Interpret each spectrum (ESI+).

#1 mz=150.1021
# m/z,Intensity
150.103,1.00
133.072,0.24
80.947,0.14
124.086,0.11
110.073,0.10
The ion is C8H12N3+. This scan alone may not settle the call. Eluted at 13.4 min.

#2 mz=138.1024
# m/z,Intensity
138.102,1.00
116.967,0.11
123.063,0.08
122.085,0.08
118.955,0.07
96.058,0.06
C7H12N3+; most likely C7H11N3 as [M+H]+. No structure assigned. Eluted at 13.5 min.

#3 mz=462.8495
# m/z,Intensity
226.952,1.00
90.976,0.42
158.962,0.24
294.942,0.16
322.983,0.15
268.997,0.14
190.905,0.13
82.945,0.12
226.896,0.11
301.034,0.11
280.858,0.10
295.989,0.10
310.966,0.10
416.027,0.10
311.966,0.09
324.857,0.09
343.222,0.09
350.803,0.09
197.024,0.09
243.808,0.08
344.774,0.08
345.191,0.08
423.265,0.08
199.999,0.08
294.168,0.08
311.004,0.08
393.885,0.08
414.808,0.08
Likely inorganic or metal-containing ion. This scan alone may not settle the call. Estimated probability 0.63. Eluted at 13.7 min.

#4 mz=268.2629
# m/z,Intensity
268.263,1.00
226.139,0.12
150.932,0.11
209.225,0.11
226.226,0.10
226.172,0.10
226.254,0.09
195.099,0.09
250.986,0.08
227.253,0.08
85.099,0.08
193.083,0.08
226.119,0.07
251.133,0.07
The ion is C17H34NO+. This scan alone may not settle the call. Eluted at 13.6 min.

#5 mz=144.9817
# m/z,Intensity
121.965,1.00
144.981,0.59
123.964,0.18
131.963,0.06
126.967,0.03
Likely inorganic or metal-containing ion. Estimated probability 0.80. Eluted at 13.3 min.

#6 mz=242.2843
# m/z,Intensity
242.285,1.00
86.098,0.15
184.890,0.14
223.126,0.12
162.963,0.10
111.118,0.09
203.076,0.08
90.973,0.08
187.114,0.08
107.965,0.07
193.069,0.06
Tentative composition C16H36N+. Eluted at 13.6 min.

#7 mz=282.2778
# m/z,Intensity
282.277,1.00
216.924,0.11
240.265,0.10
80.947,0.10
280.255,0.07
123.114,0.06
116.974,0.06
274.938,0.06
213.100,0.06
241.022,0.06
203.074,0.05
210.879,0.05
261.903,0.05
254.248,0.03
Tentative composition C18H36NO+. This scan alone may not settle the call. Eluted at 13.8 min.

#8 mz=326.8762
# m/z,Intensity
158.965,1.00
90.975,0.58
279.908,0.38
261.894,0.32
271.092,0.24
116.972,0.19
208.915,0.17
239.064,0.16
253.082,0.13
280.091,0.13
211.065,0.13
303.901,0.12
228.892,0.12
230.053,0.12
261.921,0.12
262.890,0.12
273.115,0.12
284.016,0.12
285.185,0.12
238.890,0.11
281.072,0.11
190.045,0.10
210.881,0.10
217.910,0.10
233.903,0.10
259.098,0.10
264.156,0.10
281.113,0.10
Likely inorganic or metal-containing ion. This scan alone may not settle the call. Estimated probability 0.67. Eluted at 13.3 min.

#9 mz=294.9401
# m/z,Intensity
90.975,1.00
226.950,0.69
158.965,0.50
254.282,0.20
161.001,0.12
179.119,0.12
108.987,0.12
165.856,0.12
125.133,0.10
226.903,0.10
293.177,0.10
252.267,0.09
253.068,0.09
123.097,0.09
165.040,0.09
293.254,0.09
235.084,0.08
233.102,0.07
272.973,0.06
Likely inorganic or metal-containing ion. Estimated probability 0.80. Eluted at 13.5 min.

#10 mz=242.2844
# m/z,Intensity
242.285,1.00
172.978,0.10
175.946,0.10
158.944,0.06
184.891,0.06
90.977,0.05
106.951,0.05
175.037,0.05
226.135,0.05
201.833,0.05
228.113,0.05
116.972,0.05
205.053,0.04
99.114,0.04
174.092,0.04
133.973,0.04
Tentative composition C16H36N+. Eluted at 13.6 min.

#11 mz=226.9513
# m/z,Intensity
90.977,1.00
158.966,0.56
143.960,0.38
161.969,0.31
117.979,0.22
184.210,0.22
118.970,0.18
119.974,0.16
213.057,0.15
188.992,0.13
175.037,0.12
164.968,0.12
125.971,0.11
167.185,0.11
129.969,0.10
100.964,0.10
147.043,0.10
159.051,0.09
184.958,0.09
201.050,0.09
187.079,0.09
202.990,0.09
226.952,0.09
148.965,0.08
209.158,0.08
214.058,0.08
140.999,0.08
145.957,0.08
Likely inorganic or metal-containing ion. This scan alone may not settle the call. Estimated probability 0.78. Eluted at 13.4 min.

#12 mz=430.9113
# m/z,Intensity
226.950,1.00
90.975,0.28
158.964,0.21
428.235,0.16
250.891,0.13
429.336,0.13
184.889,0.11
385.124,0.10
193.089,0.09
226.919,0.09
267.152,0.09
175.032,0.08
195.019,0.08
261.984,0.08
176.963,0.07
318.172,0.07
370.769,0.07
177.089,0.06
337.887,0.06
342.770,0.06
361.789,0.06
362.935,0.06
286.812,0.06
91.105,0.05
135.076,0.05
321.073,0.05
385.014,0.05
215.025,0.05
Likely inorganic or metal-containing ion. This scan alone may not settle the call. Estimated probability 0.60. Eluted at 13.8 min.

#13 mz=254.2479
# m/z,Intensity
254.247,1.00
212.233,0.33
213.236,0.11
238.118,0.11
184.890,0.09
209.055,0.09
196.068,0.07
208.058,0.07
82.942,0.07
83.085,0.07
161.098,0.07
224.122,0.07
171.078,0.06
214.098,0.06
Tentative composition C16H32NO+. This scan alone may not settle the call. Eluted at 13.7 min.

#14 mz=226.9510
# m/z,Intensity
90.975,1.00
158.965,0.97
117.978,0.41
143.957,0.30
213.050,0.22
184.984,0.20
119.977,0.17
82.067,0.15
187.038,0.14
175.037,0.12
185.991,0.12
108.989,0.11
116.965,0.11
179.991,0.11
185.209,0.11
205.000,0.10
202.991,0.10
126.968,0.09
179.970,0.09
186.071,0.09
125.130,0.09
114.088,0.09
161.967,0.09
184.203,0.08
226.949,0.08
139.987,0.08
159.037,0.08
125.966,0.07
Likely inorganic or metal-containing ion. This scan alone may not settle the call. Estimated probability 0.78. Eluted at 13.8 min.

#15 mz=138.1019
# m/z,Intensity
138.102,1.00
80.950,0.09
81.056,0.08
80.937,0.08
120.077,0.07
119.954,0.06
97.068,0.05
The ion is C7H12N3+. This scan alone may not settle the call. Eluted at 13.7 min.

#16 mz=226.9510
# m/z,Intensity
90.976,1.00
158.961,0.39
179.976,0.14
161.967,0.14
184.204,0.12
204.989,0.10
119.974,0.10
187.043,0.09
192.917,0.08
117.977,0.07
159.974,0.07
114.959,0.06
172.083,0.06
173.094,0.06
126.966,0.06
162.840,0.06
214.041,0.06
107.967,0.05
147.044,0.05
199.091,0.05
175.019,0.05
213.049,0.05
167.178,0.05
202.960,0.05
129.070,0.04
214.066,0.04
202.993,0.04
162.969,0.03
Likely salt cluster ion: C3H3O6Na4+. This scan alone may not settle the call. Estimated probability 0.95. Eluted at 13.4 min.

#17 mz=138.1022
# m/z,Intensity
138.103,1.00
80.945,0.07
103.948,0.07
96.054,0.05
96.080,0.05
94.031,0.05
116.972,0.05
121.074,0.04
C7H12N3+; most likely C7H11N3 as [M+H]+. No structure assigned. Eluted at 13.4 min.

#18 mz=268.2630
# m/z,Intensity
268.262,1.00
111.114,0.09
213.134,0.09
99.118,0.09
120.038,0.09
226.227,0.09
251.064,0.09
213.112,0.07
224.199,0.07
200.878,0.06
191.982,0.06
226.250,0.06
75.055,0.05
Tentative composition C17H34NO+. This scan alone may not settle the call. Eluted at 13.7 min.

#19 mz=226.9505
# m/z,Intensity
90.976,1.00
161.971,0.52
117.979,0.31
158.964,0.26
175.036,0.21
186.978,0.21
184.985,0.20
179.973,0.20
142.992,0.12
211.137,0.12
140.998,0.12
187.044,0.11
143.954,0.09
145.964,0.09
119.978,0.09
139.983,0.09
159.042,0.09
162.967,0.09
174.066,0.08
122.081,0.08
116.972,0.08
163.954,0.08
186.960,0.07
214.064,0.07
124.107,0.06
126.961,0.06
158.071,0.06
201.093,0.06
Likely inorganic or metal-containing ion. Estimated probability 0.80. Eluted at 13.4 min.

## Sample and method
Species: Citrus sinensis
Mass spectrometer: maXis 4G
Preparation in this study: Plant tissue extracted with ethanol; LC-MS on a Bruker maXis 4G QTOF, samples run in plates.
Sample: health: Sick; material: Roots; hlb disease rating: 4.5; strain: Ruby Red; genotype: rootstock: 897 (Cleo x Flying Dragon Trifoliate)
Title: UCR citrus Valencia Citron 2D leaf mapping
